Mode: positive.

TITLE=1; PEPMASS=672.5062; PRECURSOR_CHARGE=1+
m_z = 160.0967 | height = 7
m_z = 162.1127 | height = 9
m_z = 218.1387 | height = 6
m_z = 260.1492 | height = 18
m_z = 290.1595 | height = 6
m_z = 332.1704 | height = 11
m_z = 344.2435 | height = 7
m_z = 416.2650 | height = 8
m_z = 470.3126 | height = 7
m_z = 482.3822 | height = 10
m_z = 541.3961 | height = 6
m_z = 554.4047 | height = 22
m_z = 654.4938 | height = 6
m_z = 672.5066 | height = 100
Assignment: Neutral losses: H2O to 654.4938. Low-mass fragments fit 162.1127 C7H16NO3+, 160.0967 C7H14NO3+. Ranked ion formulas (unconfirmed): C37H70NO9+ (score 0.49, explains 100%). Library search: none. Elutes at 6.7 min.

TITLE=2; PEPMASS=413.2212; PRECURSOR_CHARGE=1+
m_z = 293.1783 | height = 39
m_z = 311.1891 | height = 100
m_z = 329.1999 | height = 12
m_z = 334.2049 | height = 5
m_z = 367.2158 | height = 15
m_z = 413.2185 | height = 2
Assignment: Neutral losses: CH2O2 to 367.2158. Ranked ion formulas (unconfirmed): C27H29N2O2+ (score 0.35, explains 93%); C19H33N4O4S+ (score 0.26, explains 93%). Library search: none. Elutes at 5.9 min.

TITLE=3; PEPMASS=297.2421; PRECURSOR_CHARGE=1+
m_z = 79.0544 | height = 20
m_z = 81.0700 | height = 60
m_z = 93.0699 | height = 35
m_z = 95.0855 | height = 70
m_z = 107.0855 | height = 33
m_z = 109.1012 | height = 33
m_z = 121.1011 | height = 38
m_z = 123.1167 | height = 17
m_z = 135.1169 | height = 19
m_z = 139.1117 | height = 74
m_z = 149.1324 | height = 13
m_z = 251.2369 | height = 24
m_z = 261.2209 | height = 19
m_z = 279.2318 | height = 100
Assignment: Likely the lipid FA 18:2;O (C18H32O3, [M+H]+). Confidence 0.81. Elutes at 5.5 min.
Peak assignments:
79.0544: C6H7+
81.0700: C6H9+
93.0699: C7H9+
95.0855: C7H11+
107.0855: C8H11+
109.1012: C8H13+
121.1011: C9H13+
123.1167: C9H15+
135.1169: C10H15+
139.1117: C9H15O+
149.1324: C11H17+
251.2369: C17H31O+ (CH2O2 lost)
261.2209: C18H29O+ (2 H2O lost)
279.2318: C18H31O2+ (H2O lost)

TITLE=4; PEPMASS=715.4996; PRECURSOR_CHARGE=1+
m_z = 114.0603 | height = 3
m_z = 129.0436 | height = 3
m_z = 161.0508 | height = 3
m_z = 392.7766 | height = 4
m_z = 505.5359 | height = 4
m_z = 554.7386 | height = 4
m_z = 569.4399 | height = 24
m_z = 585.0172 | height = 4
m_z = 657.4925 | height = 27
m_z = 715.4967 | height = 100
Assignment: Neutral losses: C6H10O4 to 569.4399. Ranked ion formulas (unconfirmed): C39H71O11+ (score 0.54, explains 53%). The first would be C39H70O11 as [M+H]+. Under C39H71O11+: assigned ions: 657.4925 C37H69O9+, 569.4399 C33H61O7+, 505.5359 C35H69O+. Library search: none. Elutes at 6.2 min.

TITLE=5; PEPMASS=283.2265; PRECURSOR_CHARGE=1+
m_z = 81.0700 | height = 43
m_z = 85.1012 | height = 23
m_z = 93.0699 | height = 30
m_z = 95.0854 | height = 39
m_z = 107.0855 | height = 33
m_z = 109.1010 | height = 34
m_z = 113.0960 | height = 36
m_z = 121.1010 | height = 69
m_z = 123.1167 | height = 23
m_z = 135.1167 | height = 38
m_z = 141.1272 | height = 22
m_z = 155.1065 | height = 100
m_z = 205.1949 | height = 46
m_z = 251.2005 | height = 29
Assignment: A weak lead: FA 16:2;O methyl ester, C17H30O3, [M+H]+. Confidence 0.81. Elutes at 6.2 min.
Peak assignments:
81.0700: C6H9+
85.1012: C6H13+
93.0699: C7H9+
95.0854: C7H11+
107.0855: C8H11+
109.1010: C8H13+
113.0960: C7H13O+
121.1010: C9H13+
123.1167: C9H15+
135.1167: C10H15+
141.1272: C9H17O+
155.1065: C9H15O2+
205.1949: C15H25+ (C2H6O3 lost)
251.2005: C16H27O2+ (CH4O lost)

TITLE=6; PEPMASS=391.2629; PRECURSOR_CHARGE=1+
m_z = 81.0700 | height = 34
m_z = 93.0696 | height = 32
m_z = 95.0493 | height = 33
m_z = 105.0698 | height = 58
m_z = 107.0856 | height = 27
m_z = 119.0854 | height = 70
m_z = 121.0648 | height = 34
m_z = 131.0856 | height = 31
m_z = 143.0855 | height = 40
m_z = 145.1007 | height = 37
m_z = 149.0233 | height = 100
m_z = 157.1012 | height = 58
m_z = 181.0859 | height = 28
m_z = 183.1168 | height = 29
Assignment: Low-mass fragments fit 157.1012 C12H13+, 145.1007 C11H13+, 143.0855 C11H11+, 131.0856 C10H11+, 121.0648 C8H9O+, 119.0854 C9H11+, 107.0856 C8H11+, 105.0698 C8H9+, 95.0493 C6H7O+, 93.0696 C7H9+, 81.0700 C6H9+. Ranked ion formulas (unconfirmed): C19H39N2O4S+ (score 0.27, explains 100%). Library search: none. Elutes at 6.3 min.

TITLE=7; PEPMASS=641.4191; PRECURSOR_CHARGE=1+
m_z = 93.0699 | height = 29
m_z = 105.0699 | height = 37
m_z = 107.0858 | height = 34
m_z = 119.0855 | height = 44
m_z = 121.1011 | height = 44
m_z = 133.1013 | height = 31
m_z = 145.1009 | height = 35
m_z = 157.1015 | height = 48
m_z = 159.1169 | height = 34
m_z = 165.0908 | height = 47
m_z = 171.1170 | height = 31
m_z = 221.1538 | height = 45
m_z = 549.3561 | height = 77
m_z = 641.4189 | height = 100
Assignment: Composition C42H57O5+; not identified further. Likely class: Prenol lipids. Confidence 0.95. Elutes at 5.6 min.
Peak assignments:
93.0699: C7H9+
105.0699: C8H9+
107.0858: C8H11+
119.0855: C9H11+
121.1011: C9H13+
133.1013: C10H13+
145.1009: C11H13+
157.1015: C12H13+
159.1169: C12H15+
165.0908: C10H13O2+
171.1170: C13H15+
221.1538: C14H21O2+
549.3561: C35H49O5+ (C7H8 lost)
641.4189: precursor
Chance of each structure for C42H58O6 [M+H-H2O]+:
0.23 Fucoxanthin, CC(=O)OC1CC(C)(C)C(=C=CC(C)=CC=CC(C)=CC=CC=C(C)C=CC=C(C)C(=O)CC23OC2(C)CC(O)CC3(C)C)C(C)(O)C1
0.77 not listed

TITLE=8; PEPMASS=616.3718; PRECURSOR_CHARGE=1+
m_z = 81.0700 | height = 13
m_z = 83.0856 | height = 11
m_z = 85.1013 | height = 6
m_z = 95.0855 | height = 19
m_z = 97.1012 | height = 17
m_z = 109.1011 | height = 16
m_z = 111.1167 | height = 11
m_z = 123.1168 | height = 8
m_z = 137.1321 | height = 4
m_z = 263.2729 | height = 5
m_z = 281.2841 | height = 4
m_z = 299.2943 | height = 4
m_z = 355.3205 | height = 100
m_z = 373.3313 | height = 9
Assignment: Low-mass fragments fit 123.1168 C9H15+, 111.1167 C8H15+, 109.1011 C8H13+, 97.1012 C7H13+, 95.0855 C7H11+, 85.1013 C6H13+, 83.0856 C6H11+, 81.0700 C6H9+. Formula: undetermined. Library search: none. Elutes at 5.6 min.

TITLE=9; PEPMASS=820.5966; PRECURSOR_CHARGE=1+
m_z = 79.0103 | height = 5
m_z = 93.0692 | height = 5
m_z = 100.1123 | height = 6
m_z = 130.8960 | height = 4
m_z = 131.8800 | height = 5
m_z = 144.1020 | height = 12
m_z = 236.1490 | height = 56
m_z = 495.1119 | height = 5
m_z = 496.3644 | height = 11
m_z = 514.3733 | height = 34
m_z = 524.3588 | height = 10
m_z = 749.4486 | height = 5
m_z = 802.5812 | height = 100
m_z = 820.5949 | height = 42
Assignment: Low-mass fragments fit 144.1020 C7H14NO2+, 100.1123 C6H14N+. Formula: undetermined. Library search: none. Elutes at 7.1 min.

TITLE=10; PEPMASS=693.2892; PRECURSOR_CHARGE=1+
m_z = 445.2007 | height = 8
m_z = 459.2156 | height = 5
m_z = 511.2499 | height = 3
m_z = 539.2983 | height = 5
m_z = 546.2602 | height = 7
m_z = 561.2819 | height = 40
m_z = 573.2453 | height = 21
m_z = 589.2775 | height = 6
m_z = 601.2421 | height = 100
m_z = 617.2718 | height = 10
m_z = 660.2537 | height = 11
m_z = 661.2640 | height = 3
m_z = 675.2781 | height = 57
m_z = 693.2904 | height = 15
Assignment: Neutral losses: H2O to 675.2781. Ranked ion formulas (unconfirmed): C36H44F3O10+ (score 0.36, explains 91%); C39H46FO8S+ (score 0.36, explains 94%); C36H46NaO12+ (score 0.24, explains 91%). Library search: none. Elutes at 7.0 min.

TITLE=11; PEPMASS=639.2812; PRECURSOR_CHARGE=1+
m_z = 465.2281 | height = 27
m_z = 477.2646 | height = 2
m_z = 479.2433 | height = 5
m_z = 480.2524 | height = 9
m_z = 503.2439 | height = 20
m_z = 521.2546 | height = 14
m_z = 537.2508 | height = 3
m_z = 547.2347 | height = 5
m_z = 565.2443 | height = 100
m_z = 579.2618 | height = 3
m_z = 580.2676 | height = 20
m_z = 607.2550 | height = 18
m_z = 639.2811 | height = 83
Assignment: Best ion formula, uncertain: C36H39N4O7+. Confidence 0.61. Elutes at 7.7 min.
Peak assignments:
480.2524: C32H34NO3+
547.2347: C33H31N4O4+ (C3H8O3 lost)
565.2443: C33H33N4O5+ (C3H6O2 lost)
607.2550: C35H35N4O6+ (CH4O lost)
639.2811: precursor

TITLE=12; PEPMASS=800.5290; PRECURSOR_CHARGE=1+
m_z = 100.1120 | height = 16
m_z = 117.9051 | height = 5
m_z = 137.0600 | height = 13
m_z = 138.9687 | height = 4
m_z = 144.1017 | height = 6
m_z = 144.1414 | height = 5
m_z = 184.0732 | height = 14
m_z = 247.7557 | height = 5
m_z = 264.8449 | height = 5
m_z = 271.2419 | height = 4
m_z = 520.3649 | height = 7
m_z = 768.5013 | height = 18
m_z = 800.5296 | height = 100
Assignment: Neutral losses: CH4O to 768.5013. Low-mass fragments fit 144.1017 C7H14NO2+, 137.0600 C8H9O2+, 100.1120 C6H14N+. Formula: undetermined. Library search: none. Elutes at 6.6 min.

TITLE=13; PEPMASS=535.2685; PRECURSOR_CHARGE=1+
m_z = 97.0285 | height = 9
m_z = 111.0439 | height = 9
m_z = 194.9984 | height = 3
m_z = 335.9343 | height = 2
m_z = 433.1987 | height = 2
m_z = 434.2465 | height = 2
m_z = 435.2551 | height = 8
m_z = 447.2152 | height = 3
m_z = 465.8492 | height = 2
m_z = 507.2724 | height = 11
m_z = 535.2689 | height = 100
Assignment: Best ion formula, uncertain: C32H39O7+. Confidence 0.63. Elutes at 7.8 min.
Peak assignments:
97.0285: C5H5O2+
111.0439: C6H7O2+
434.2465: C28H34O4+•
447.2152: C28H31O5+ (C4H8O2 lost)
507.2724: C31H39O6+ (CO lost)
535.2689: precursor

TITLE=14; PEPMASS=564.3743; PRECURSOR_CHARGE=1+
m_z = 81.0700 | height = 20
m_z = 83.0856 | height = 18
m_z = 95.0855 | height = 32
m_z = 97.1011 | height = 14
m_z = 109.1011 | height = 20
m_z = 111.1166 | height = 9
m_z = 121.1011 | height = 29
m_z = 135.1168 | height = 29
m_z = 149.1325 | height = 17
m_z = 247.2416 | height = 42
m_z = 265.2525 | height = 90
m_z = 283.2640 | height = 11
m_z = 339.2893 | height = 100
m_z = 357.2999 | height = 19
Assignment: Best ion formula, uncertain: C28H54NO10+. Confidence 0.58. Elutes at 5.8 min.
Peak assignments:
81.0700: C6H9+
83.0856: C6H11+
95.0855: C7H11+
97.1011: C7H13+
109.1011: C8H13+
111.1166: C8H15+
121.1011: C9H13+
135.1168: C10H15+
149.1325: C11H17+
247.2416: C18H31+
265.2525: C18H33O+
283.2640: C18H35O2+
339.2893: C21H39O3+
357.2999: C21H41O4+

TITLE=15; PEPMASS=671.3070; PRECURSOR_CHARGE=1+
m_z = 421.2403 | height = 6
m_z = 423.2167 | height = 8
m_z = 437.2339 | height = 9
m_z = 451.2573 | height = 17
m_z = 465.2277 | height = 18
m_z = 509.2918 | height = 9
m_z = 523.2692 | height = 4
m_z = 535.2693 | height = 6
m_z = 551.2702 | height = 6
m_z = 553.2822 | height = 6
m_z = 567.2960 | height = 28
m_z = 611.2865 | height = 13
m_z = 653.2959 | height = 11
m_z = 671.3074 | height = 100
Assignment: Neutral losses: H2O to 653.2959, C2H4O2 to 611.2865. Ranked ion formulas (unconfirmed): C35H42F3N4O6+ (score 0.70, explains 100%). The first would be C35H41F3N4O6 as [M+H]+. Under C35H42F3N4O6+: assigned ions: 653.2959 C35H40F3N4O5+, 611.2865 C33H38F3N4O4+, 551.2702 C32H37F2N2O4+. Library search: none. Elutes at 7.0 min.

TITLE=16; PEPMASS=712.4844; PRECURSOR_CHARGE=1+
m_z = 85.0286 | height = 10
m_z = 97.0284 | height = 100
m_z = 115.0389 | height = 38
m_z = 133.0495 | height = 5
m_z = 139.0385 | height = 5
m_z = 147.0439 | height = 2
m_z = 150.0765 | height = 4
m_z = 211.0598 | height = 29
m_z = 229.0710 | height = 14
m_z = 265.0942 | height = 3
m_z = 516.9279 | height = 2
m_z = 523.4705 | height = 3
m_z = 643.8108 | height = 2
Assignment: Ranked ion formulas (unconfirmed): C35H70NO13+ (score 0.66, explains 93%). The first would be C35H66O13 as [M+NH4]+. Under C35H70NO13+: assigned ions: 229.0710 C10H13O6+, 211.0598 C10H11O5+, 150.0765 C5H12NO4+, 139.0385 C7H7O3+, 133.0495 C5H9O4+, 115.0389 C5H7O3+, 97.0284 C5H5O2+, 85.0286 C4H5O2+. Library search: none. Elutes at 7.1 min.

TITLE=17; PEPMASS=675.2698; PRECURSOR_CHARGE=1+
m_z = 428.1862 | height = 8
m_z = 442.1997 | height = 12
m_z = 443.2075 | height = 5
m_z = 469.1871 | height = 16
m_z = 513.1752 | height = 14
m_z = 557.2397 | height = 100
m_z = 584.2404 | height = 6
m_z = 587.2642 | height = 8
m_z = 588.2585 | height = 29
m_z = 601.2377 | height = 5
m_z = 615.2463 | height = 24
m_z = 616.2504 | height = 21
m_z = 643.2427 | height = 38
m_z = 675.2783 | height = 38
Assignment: Best ion formula, uncertain: C35H39N4O10+. Confidence 0.51. Elutes at 6.6 min.
Peak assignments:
428.1862: C27H26NO4+
584.2404: C33H34N3O7+ (C2H5NO3 lost)
588.2585: C34H38NO8+ (CHN3O2 lost)
615.2463: C33H35N4O8+ (C2H4O2 lost)
616.2504: C33H36N4O8+•

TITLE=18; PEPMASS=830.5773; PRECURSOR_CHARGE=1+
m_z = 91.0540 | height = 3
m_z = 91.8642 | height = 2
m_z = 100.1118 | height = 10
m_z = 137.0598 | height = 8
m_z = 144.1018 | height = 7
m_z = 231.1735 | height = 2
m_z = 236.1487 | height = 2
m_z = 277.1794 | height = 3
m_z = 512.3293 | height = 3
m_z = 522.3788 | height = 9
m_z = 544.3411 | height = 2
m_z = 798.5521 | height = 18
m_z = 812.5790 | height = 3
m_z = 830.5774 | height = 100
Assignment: Neutral losses: CH4O to 798.5521. Low-mass fragments fit 144.1018 C7H14NO2+, 100.1118 C6H14N+, 91.0540 C7H7+. Formula: undetermined. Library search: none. Elutes at 7.8 min.

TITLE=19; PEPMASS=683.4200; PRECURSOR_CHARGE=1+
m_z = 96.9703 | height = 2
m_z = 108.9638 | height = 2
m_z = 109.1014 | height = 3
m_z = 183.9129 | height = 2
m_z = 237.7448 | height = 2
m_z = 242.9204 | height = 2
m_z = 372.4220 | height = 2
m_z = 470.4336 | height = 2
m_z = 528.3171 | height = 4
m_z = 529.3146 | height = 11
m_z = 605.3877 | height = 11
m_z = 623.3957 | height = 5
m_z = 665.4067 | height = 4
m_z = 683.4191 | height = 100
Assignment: Best ion formula, uncertain: C42H58NaO6+. What was isolated is the M+2 isotope of that ion. Elutes at 7.0 min.

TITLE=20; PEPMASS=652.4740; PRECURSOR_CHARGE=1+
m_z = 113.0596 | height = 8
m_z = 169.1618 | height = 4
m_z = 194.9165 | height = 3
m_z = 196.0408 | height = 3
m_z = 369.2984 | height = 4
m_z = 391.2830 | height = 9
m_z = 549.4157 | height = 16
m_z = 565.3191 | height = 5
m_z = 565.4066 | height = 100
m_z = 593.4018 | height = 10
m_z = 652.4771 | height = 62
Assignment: Best ion formula, uncertain: C35H67NNaO8+. Elutes at 6.3 min.
Peak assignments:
113.0596: C6H9O2+
391.2830: C22H40NaO4+
549.4157: C33H57O6+
565.4066: C31H58NaO7+ (C4H9NO lost)
593.4018: C32H58NaO8+ (C3H9N lost)
652.4771: precursor

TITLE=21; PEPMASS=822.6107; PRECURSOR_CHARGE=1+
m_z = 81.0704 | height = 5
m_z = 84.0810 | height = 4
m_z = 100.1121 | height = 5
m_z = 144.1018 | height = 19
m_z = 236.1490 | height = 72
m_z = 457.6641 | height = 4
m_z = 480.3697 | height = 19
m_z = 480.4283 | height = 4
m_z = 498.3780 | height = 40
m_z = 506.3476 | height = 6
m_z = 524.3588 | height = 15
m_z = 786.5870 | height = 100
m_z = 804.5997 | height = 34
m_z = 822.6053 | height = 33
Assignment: Neutral losses: H2O to 804.5997. Low-mass fragments fit 144.1018 C7H14NO2+, 81.0704 C6H9+. Formula: undetermined. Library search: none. Elutes at 6.6 min.

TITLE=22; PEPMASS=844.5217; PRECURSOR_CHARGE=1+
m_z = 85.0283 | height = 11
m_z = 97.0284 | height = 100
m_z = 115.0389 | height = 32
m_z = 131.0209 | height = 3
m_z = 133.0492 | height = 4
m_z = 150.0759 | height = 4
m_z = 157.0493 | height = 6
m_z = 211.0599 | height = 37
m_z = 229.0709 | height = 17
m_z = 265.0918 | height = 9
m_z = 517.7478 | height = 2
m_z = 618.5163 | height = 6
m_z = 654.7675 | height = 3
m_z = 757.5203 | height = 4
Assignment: Low-mass fragments fit 115.0389 C5H7O3+, 97.0284 C5H5O2+, 85.0283 C4H5O2+. Formula: undetermined. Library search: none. Elutes at 6.7 min.

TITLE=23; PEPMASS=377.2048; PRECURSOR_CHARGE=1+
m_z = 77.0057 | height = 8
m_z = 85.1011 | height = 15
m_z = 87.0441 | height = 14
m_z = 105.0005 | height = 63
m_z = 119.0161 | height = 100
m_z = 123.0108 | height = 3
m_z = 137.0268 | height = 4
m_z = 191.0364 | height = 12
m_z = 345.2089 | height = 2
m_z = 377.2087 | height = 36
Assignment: Low-mass fragments fit 87.0441 C4H7O2+, 85.1011 C6H13+. Formula: undetermined. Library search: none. Elutes at 5.9 min.

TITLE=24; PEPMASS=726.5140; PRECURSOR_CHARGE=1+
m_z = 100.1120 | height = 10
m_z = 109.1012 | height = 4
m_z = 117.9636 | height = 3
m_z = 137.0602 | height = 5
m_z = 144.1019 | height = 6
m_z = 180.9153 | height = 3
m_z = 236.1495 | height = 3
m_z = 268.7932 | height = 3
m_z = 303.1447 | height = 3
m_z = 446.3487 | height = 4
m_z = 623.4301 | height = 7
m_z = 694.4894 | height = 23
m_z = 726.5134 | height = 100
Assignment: Neutral losses: CH4O to 694.4894. Ranked ion formulas (unconfirmed): C40H72NO10+ (score 0.78, explains 82%). The first would be C40H71NO10 as [M+H]+. Under C40H72NO10+: assigned ions: 694.4894 C39H68NO9+, 623.4301 C39H59O6+, 446.3487 C24H48NO6+, 303.1447 C14H23O7+, 236.1495 C10H22NO5+, 144.1019 C7H14NO2+, 137.0602 C8H9O2+, 109.1012 C8H13+, 100.1120 C6H14N+. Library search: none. Elutes at 6.8 min.

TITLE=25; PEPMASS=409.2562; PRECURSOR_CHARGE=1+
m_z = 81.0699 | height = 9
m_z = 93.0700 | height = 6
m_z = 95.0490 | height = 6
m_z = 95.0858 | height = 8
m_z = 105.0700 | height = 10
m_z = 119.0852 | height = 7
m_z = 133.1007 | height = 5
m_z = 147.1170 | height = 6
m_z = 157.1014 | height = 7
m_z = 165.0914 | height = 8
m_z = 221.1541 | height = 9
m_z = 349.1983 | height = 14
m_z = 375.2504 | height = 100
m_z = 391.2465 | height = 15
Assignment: Best ion formula, uncertain: C21H38NaO6+. Elutes at 5.7 min.

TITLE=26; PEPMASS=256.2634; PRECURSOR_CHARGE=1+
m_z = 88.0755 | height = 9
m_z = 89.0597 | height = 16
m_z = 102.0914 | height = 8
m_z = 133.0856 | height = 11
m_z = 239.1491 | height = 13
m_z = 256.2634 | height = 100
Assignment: Best ion formula, uncertain: C16H34NO+. Possibly formed in the source. Elutes at 6.6 min.

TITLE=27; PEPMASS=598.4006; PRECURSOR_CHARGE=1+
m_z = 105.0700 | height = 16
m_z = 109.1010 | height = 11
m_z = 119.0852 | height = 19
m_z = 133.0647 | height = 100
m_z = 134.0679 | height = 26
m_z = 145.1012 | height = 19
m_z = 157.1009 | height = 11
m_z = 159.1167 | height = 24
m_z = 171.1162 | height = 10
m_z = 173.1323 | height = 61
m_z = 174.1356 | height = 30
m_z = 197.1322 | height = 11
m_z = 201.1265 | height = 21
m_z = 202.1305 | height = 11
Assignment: Low-mass fragments fit 173.1323 C13H17+, 171.1162 C13H15+, 159.1167 C12H15+, 157.1009 C12H13+, 145.1012 C11H13+, 119.0852 C9H11+, 109.1010 C8H13+, 105.0700 C8H9+. Formula: undetermined. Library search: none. Elutes at 6.6 min.

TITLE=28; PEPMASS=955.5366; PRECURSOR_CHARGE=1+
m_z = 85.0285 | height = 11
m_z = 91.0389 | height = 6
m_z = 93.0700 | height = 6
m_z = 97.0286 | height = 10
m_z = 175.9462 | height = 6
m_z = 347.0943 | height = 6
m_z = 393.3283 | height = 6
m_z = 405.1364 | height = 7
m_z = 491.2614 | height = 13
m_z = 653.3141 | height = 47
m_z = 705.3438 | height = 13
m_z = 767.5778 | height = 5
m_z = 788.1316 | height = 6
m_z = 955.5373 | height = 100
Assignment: Low-mass fragments fit 97.0286 C5H5O2+, 93.0700 C7H9+, 91.0389 C3H7O3+, 85.0285 C4H5O2+. Formula: undetermined. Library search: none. Elutes at 7.8 min.

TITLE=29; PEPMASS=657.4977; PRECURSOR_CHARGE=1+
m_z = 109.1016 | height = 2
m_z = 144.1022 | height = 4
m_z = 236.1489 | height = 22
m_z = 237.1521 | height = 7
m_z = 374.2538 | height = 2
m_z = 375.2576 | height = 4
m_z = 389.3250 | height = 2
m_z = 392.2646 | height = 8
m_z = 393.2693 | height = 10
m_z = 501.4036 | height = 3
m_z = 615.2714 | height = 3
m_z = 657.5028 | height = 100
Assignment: Low-mass fragments fit 144.1022 C7H14NO2+, 109.1016 C8H13+. Formula: undetermined. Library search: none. Elutes at 6.4 min.

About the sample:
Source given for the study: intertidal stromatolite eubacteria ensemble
Instrument: Q Exactive
Preparation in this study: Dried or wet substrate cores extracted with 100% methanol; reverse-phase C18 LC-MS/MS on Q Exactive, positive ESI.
Study design: Stromatolite substrate cores from an intertidal barrage pool were sampled in triplicate at flagged sites over two days, with a few samples from a second site. The study profiles metabolites by depth in the core and by pool region, paired with water DOM samples.
Core depth: top
Extract: methanol (100%)
Method: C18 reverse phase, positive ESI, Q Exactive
Material: stromatolite substrate core
Dataset: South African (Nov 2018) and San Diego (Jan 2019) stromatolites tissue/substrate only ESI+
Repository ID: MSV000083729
